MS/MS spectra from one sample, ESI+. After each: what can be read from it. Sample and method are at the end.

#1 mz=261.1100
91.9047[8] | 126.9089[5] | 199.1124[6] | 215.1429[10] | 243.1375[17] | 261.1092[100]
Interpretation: Ion formula probably C13H18NaO4+. Another ion of the same compound would help confirm this. Observed at 4.2 min.

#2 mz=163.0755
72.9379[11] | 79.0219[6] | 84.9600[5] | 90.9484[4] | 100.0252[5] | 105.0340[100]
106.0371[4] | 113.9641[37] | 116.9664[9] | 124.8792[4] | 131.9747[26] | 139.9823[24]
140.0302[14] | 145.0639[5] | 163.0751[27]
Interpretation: Ion formula C10H11O2+; adduct and structure open. Observed at 4.2 min.

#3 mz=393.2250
56.0660[4] | 122.9013[5] | 250.0375[6] | 303.1940[19] [C17H28NaO3+ (loss of C3H6O3)] | 331.1873[15] | 339.1936[10]
354.7836[5] | 357.2038[59] | 375.2145[100] [C20H32NaO5+ (loss of H2O)] | 376.2180[12] | 393.2259[22] [C20H34NaO6+ precursor]
Interpretation: [M+Na]+ of C20H34O6; best candidate, uncertain: TXB2, CCCCCC(O)C=CC1OC(O)CC(O)C1CC=CCCCC(=O)O. Likely class: Fatty Acyls. Confidence 0.53. Observed at 4.2 min.
Possible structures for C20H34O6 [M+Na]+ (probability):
53% TXB2, CCCCCC(O)C=CC1OC(O)CC(O)C1CC=CCCCC(=O)O
8% 6-keto-PGF1a, CCCCCC(O)C=CC1C(O)CC(O)C1CC(=O)CCCCC(=O)O
39% not listed

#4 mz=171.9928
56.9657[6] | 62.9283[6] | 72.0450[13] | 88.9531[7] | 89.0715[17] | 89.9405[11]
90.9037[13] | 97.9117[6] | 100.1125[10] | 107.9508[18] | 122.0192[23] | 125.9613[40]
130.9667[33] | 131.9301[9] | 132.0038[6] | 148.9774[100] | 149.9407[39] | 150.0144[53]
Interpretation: Reads as inorganic or metal-containing ion. Confidence 0.80. Observed at 4.3 min.

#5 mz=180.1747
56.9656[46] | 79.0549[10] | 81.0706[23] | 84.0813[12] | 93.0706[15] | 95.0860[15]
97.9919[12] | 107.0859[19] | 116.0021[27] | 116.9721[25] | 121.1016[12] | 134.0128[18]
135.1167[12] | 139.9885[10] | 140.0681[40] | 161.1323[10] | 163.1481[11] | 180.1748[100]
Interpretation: Ion formula C12H22N+; adduct and structure open. A better scan would help confirm this. Observed at 4.3 min.

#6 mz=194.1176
58.0660[18] [C3H8N+ (loss of C8H8O2)] | 84.9601[3] | 107.0495[4] [C7H7O+ (loss of C4H9NO)] | 135.0442[61] [C8H7O2+ (loss of C3H9N)] | 136.0480[2] | 148.9768[3]
194.1176[100] [C11H16NO2+ precursor]
Interpretation: [M]+ of C11H16NO2; best candidate, uncertain: (4-carboxyphenyl)methyl-trimethylazanium, C[N+](C)(C)Cc1ccc(C(=O)O)cc1. Confidence 0.58. Observed at 4.4 min.
Possible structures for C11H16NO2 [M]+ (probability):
58% (4-carboxyphenyl)methyl-trimethylazanium, C[N+](C)(C)Cc1ccc(C(=O)O)cc1
6% (3-carboxyphenyl)methyl-trimethylazanium, C[N+](C)(C)Cc1cccc(C(=O)O)c1
36% not listed

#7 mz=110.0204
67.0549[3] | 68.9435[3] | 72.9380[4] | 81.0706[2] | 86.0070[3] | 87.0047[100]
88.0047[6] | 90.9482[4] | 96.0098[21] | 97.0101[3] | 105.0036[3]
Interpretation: Probably not a sample metabolite as such: magnesium adduct ion, MgC2H4N3O+. A better scan would help confirm this. Confidence 0.90. Observed at 4.4 min.

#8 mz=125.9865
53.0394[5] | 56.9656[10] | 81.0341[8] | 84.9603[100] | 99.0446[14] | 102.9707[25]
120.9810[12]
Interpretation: Probably not a sample metabolite as such: calcium adduct ion, CaC3H4NO2+. Confidence 0.65. Observed at 4.4 min.

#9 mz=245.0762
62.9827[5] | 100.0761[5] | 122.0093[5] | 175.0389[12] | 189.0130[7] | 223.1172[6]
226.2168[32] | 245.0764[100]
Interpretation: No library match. No confident formula. Precursor loses C4H8 to 189.0130. Small ions: 100.0761 C5H10NO+. Observed at 4.4 min.

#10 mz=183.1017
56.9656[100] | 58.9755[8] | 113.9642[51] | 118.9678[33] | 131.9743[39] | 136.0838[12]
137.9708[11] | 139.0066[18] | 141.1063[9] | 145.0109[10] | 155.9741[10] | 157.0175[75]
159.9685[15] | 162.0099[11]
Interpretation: Ion formula probably C10H15O3+. Another ion of the same compound would help confirm this. Much of the strong signal is not assigned to this ion. Observed at 4.4 min.

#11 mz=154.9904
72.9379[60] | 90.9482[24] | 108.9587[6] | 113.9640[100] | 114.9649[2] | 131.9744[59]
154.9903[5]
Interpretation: Reads as inorganic or metal-containing ion. Confidence 0.80. Observed at 4.5 min.

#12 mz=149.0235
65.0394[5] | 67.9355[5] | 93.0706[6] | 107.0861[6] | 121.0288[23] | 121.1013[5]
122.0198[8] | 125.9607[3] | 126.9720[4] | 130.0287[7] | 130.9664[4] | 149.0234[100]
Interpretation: Ion formula C8H5O3+; adduct and structure open. A better scan would help confirm this. Observed at 4.5 min.

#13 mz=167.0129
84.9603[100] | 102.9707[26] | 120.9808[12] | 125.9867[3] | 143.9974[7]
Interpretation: Reads as inorganic or metal-containing ion. Confidence 0.80. Observed at 4.5 min.

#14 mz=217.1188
52.9158[4] | 70.0658[100] [C4H8N+ (loss of C5H9NO4)] | 80.9488[5] | 157.0263[10] | 158.0306[5] | 182.1007[5]
196.1836[5] | 217.1204[18] [C9H17N2O4+ precursor]
Interpretation: [M+H]+ of C9H16N2O4; a weak lead is prolylthreonine, CC(O)C(NC(=O)C1CCCN1)C(=O)O or something close to it. Likely class: Carboxylic acids and derivatives. A better scan would help confirm this. Confidence 0.66. Observed at 4.7 min.
Possible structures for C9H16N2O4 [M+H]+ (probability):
66% prolylthreonine, CC(O)C(NC(=O)C1CCCN1)C(=O)O
34% not listed

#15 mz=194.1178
58.0660[19] [C3H8N+ (loss of C8H8O2)] | 84.9605[3] | 91.9064[1] | 102.9704[2] | 107.0497[3] [C7H7O+ (loss of C4H9NO)] | 135.0442[65] [C8H7O2+ (loss of C3H9N)]
136.0475[4] | 148.9764[2] | 194.1176[100] [C11H16NO2+ precursor]
Interpretation: [M]+ of C11H16NO2; best candidate, uncertain: (4-carboxyphenyl)methyl-trimethylazanium, C[N+](C)(C)Cc1ccc(C(=O)O)cc1. Confidence 0.57. Observed at 4.9 min.
Possible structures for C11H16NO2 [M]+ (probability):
57% (4-carboxyphenyl)methyl-trimethylazanium, C[N+](C)(C)Cc1ccc(C(=O)O)cc1
6% (3-carboxyphenyl)methyl-trimethylazanium, C[N+](C)(C)Cc1cccc(C(=O)O)c1
37% not listed

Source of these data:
Species: Rattus norvegicus
Acquired on: Q Exactive
Study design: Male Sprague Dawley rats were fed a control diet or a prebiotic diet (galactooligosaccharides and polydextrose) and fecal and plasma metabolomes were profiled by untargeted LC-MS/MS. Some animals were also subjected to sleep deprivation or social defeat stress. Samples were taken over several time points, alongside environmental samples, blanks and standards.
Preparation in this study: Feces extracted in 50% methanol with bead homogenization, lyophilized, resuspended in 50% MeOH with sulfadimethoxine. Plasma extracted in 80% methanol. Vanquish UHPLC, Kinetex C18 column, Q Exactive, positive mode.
Strain: Sprague Dawley
Material: blood plasma
Sleep: sleep deprivation
Method: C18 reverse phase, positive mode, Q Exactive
Time: time point 4
Extract: methanol-water methanol-water (4:1)
Latitude and longitude as deposited: 42.06 N, 87.67 W
Treatment: prebiotic diet (GOS and polydextrose)
Dataset: ONR Primary - Stool and Plasma
Tags: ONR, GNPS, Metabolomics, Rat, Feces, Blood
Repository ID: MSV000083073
